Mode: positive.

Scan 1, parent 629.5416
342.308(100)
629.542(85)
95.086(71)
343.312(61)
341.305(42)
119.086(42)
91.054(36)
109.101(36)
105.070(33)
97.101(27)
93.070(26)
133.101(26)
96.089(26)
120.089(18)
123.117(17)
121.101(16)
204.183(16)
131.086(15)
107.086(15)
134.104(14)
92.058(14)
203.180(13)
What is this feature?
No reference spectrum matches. No confident formula. Fragments with one fitting formula: 133.101 C10H13+, 131.086 C10H11+, 123.117 C9H15+, 121.101 C9H13+, 119.086 C9H11+, 109.101 C8H13+, 107.086 C8H11+, 105.070 C8H9+, 97.101 C7H13+, 95.086 C7H11+, 93.070 C7H9+, 91.054 C7H7+. Possible markers: 91.054 (benzyl or tropylium). Eluted at 50.2 min.

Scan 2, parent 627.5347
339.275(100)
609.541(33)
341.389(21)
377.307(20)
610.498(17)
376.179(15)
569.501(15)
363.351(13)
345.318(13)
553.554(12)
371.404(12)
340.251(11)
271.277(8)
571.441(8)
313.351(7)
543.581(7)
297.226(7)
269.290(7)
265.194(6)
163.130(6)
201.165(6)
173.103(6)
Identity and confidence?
Ion formula probably C41H71O4+. A better scan would help confirm this. Much of the strong signal is not assigned to this ion. Eluted at 49.3 min.

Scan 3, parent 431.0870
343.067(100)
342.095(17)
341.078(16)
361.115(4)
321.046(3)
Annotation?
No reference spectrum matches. Formula candidates: C15H19N4O9S+ (100% of fragment height). Eluted at 49.6 min.

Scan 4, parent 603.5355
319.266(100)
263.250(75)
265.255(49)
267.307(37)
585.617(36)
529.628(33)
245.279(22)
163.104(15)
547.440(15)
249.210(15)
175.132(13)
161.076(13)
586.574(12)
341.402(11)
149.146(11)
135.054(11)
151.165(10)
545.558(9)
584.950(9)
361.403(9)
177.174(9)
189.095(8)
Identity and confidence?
The ion is C39H71O4+. Eluted at 50.6 min.

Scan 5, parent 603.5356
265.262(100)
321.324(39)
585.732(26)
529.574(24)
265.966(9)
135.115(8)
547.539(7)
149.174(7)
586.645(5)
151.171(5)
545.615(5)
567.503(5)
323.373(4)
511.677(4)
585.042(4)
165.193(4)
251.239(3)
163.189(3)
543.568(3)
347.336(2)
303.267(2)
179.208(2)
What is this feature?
Ion formula probably C39H71O4+. A better scan would help confirm this. Eluted at 49.5 min.

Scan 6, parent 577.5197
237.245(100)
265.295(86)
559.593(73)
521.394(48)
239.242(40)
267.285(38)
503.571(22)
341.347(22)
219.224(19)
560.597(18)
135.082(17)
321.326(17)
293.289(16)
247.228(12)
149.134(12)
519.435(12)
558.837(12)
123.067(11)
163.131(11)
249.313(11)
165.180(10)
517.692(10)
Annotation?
The ion is C37H69O4+. A better scan would help confirm this. Eluted at 49.6 min.

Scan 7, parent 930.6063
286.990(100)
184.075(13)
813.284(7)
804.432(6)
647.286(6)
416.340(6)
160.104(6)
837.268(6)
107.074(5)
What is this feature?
A weak lead: PI 40:5, C49H85O13P, [M+NH4]+. Eluted at 50.6 min.
Assigned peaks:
m/z 184.075 C12H10NO+
m/z 647.286 C30H48O13P+

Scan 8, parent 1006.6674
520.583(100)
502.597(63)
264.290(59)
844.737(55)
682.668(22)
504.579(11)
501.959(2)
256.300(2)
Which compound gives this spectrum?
Ion formula probably C52H96NO17+. A better scan would help confirm this. Much of the strong signal is not assigned to this ion. Eluted at 49.3 min.

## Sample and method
Species: Homo sapiens
Mass spectrometer: LTQ Orbitrap Velos
Preparation in this study: MPLEx chloroform/methanol extraction of cells, lipid (organic) phase dried; LC-MS/MS lipidomics in positive mode on a C18 HSS T3 column, LTQ Orbitrap Velos.
Study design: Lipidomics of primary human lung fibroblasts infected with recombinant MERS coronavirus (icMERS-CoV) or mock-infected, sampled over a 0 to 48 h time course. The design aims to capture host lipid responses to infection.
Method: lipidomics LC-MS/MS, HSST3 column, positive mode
Material: primary lung fibroblasts
Time: 12 h
Treatment: mock infection (control)
Study: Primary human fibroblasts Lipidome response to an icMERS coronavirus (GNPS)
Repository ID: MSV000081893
